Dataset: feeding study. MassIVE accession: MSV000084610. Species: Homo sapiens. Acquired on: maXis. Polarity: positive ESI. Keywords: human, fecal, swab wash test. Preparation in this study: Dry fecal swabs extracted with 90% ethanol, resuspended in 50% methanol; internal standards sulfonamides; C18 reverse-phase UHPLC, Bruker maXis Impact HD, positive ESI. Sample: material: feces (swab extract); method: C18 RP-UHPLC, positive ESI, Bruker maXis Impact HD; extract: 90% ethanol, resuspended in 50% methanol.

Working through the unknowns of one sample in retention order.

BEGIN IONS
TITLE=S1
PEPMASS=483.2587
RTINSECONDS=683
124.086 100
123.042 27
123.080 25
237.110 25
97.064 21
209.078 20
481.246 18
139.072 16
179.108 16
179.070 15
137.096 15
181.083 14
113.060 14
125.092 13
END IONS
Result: Formula: undetermined. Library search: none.

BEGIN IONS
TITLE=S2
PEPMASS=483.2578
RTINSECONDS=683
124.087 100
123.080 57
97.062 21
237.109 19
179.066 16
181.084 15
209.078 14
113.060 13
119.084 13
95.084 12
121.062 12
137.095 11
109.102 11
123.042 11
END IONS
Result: Small ions: 109.102 C8H13+. Formula: undetermined. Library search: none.

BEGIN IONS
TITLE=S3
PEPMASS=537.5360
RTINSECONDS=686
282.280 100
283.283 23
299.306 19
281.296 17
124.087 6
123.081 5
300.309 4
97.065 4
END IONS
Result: [M+H]+ of C34H68N2O2; a weak lead is N-[2-(hexadecanoylamino)ethyl]hexadecanamide, CCCCCCCCCCCCCCCC(=O)NCCNC(=O)CCCCCCCCCCCCCCC or something close to it. (p = 0.65).
Peak assignments: 299.306 C18H39N2O+; 282.280 C18H36NO+; 281.296 C18H37N2+
Candidates for C34H68N2O2 [M+H]+, with the chance of each: 65% N-[2-(hexadecanoylamino)ethyl]hexadecanamide, CCCCCCCCCCCCCCCC(=O)NCCNC(=O)CCCCCCCCCCCCCCC; 35% none of these

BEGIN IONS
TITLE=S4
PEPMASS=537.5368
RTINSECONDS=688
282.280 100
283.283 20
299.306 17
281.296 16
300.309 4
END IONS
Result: [M+H]+ of C34H68N2O2; a weak lead is N-[2-(hexadecanoylamino)ethyl]hexadecanamide, CCCCCCCCCCCCCCCC(=O)NCCNC(=O)CCCCCCCCCCCCCCC or something close to it. Class: Fatty Acyls. (p = 0.68).
Peak assignments: 299.306 C18H39N2O+; 282.280 C18H36NO+; 281.296 C18H37N2+
Candidates for C34H68N2O2 [M+H]+, with the chance of each: 68% N-[2-(hexadecanoylamino)ethyl]hexadecanamide, CCCCCCCCCCCCCCCC(=O)NCCNC(=O)CCCCCCCCCCCCCCC; 32% none of these

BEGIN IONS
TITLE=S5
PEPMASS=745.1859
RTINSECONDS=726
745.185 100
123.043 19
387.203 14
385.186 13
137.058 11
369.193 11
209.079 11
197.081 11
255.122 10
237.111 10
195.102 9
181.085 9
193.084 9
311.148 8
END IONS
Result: Tentative formulas, best first: C31H37O21+, score 0.37. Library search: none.

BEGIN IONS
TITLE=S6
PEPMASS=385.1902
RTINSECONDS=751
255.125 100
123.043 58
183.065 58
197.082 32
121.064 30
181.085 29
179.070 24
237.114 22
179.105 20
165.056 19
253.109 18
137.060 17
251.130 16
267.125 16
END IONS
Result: Formula: undetermined. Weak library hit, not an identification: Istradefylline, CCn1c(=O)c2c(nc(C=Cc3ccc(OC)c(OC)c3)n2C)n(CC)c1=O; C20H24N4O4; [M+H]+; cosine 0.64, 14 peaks.

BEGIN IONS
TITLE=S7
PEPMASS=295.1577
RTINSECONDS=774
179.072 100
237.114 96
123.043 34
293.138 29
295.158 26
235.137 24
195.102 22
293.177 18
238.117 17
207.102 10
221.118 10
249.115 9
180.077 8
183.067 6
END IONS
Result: Mass differences fit C2H4O2 to 235.137. Tentative formulas, best first: C13H27O5S+, score 0.28. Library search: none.

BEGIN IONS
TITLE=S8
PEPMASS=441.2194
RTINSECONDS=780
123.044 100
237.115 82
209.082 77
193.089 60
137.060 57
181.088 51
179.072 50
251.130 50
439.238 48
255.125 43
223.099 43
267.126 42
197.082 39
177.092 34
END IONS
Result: Formula: undetermined. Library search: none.

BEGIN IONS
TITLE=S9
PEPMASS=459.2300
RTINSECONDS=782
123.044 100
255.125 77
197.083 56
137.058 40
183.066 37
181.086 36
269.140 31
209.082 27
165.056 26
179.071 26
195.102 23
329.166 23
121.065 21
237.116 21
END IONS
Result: Tentative formulas, best first: C25H35N2O4S+, score 0.09. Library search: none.

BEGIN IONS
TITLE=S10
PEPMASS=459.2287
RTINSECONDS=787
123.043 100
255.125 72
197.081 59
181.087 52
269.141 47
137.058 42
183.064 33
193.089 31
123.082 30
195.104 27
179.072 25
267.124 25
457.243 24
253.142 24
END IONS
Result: Tentative formulas, best first: C28H31N2O4+, score 0.15. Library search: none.

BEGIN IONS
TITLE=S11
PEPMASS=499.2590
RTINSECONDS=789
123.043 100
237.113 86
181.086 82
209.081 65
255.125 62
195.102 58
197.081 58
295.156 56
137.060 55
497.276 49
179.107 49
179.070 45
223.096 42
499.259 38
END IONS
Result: Formula: undetermined. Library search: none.

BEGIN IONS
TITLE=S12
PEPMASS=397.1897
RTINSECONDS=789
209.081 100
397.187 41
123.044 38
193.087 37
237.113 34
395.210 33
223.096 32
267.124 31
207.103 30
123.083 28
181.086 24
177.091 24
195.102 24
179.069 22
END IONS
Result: Probably not a sample metabolite as such: calcium adduct ion, CaC14H33N2O8+. (p = 0.69)

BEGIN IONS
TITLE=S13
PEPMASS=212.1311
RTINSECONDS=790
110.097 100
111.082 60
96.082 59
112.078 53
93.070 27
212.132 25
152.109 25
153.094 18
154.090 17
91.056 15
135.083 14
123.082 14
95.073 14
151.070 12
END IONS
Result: Mass differences fit C2H4O2 to 152.109. Small ions: 111.082 C7H11O+, 110.097 C7H12N+, 96.082 C6H10N+. Formula: undetermined. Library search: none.

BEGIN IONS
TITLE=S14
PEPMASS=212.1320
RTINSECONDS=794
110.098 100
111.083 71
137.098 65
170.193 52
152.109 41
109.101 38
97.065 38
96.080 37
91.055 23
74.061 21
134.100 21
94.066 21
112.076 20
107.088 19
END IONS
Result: Mass differences fit C2H5NO2 to 137.098. Formula: undetermined. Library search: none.

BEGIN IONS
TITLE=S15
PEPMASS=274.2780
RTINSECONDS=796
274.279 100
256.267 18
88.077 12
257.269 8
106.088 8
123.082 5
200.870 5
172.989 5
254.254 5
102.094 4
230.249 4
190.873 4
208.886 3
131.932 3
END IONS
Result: Mass differences fit H2O to 256.267. Small ions: 88.077 C4H10NO+. Formula: undetermined. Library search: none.

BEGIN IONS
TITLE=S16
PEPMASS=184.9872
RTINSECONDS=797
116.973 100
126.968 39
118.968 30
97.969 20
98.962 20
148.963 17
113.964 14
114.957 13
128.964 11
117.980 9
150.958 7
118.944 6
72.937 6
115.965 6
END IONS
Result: Reads as inorganic or metal-containing ion. (p = 0.80)

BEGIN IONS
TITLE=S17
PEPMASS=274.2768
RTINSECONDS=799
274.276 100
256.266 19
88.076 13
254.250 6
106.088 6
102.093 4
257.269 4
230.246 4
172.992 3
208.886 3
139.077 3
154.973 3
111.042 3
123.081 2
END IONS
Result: Mass differences fit H2O to 256.266. Small ions: 88.076 C4H10NO+. Formula: undetermined. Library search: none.

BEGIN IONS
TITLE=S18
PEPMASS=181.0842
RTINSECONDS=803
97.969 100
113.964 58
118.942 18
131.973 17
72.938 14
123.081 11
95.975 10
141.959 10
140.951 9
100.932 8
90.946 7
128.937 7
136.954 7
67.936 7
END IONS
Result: Reads as inorganic or metal-containing ion. (p = 0.80)

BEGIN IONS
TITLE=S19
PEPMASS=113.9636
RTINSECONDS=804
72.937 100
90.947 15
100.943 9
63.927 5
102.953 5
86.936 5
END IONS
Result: Reads as inorganic or metal-containing ion. (p = 0.80)

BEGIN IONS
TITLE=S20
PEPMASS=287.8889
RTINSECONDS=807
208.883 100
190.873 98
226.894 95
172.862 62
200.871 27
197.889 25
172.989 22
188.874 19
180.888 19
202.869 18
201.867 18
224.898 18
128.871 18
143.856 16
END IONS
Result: Reads as inorganic or metal-containing ion. (p = 0.80)

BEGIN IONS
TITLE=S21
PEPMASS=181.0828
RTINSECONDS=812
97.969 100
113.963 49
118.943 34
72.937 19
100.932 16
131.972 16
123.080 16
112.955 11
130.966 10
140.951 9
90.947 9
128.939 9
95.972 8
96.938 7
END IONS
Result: Reads as inorganic or metal-containing ion. (p = 0.80)
